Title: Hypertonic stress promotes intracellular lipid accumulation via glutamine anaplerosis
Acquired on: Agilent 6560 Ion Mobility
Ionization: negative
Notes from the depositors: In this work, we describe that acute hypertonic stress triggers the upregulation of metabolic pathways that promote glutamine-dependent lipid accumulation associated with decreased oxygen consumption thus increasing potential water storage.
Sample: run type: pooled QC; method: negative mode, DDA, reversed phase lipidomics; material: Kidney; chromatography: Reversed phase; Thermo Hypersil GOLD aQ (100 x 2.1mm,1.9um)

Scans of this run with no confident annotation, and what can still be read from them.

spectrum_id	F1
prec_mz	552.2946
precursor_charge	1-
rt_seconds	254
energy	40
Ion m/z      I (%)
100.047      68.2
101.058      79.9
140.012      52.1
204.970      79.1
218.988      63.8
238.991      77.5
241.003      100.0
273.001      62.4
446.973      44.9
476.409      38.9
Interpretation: Best ion formula, uncertain: C25H47NO10P-. The call may need more than this one scan.

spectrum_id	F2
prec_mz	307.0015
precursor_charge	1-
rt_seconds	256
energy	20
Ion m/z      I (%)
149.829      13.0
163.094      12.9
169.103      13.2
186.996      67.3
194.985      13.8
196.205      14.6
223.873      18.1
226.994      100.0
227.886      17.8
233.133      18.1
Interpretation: Best ion formula, uncertain: C14H8ClO6-. The spectrum may be mixed.

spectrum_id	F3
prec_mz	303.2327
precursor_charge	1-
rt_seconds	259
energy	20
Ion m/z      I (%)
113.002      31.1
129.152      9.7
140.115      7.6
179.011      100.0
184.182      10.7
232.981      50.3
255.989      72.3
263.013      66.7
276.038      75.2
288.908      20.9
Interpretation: Best ion formula, uncertain: C20H31O2-. Some main peaks are unassigned, so the spectrum may be mixed. The spectrum may be mixed.

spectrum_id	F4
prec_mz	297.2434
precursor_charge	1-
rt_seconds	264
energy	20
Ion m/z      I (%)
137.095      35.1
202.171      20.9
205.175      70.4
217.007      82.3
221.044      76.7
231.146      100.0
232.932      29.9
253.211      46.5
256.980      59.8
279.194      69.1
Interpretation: Best ion formula, uncertain: C18H33O3-. Some main peaks are unassigned, so the spectrum may be mixed.

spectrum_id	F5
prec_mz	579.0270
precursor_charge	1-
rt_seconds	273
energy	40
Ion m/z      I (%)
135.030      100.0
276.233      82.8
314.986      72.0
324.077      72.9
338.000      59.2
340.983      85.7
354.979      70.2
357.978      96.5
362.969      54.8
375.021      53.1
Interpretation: No annotation. The spectrum may be mixed.

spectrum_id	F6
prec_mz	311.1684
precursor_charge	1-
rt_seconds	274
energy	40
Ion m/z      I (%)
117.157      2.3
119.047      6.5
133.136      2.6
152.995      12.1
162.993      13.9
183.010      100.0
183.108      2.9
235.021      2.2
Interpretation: Best ion formula, uncertain: C17H27O3S-. Some main peaks are unassigned, so the spectrum may be mixed.

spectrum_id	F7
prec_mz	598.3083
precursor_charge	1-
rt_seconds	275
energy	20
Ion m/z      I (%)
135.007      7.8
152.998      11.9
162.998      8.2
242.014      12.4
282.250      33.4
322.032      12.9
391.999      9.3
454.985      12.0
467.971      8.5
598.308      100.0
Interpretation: Best ion formula, uncertain: C27H50O12P-. The selected precursor is its M+1 isotope peak.

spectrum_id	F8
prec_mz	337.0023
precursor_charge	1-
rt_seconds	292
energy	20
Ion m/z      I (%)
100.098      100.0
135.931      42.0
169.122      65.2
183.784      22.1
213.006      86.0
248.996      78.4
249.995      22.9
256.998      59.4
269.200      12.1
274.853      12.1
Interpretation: Not annotated.

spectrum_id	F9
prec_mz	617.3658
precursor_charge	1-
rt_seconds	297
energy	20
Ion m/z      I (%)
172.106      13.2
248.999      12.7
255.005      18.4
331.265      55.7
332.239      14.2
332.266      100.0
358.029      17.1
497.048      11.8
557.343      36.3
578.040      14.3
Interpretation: Best ion formula, uncertain: C31H55NO9P-. The selected precursor is its M+1 isotope peak.

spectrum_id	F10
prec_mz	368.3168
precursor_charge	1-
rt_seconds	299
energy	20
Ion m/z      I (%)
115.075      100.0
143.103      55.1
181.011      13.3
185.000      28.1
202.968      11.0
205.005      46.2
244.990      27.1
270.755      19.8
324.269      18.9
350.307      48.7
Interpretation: The ion is C22H42NO3-. Some main peaks are unassigned, so the spectrum may be mixed.

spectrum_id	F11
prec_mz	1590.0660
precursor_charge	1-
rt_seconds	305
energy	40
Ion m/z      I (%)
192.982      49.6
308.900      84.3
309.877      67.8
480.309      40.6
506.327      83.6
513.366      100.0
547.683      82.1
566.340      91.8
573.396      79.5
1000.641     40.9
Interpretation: Best ion formula, uncertain: C89H155O19P2-. Some main peaks are unassigned, so the spectrum may be mixed.

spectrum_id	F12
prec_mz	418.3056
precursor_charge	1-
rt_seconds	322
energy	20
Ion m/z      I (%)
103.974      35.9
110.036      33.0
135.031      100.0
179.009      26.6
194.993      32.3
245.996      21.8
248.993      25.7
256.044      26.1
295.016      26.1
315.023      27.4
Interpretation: No annotation.

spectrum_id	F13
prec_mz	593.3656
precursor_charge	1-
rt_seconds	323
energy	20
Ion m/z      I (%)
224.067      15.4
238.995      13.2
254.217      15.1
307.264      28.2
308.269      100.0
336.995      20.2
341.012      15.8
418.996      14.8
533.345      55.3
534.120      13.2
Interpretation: Best ion formula, uncertain: C29H55NO9P-. The selected precursor is its M+1 isotope peak.

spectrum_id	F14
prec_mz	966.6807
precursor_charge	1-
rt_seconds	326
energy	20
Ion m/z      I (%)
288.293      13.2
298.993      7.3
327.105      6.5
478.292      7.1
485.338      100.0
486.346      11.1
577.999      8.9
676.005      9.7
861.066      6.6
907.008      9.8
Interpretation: Best ion formula, uncertain: C54H97NO11P-. The spectrum may be mixed.
Annotated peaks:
  478.292 = C23H45NO7P-
  485.338 = C27H50O5P-

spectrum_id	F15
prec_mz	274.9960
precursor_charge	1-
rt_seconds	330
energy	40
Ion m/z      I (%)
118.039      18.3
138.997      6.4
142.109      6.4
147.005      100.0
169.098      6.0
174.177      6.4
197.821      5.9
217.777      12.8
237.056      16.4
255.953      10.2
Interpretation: No annotation.
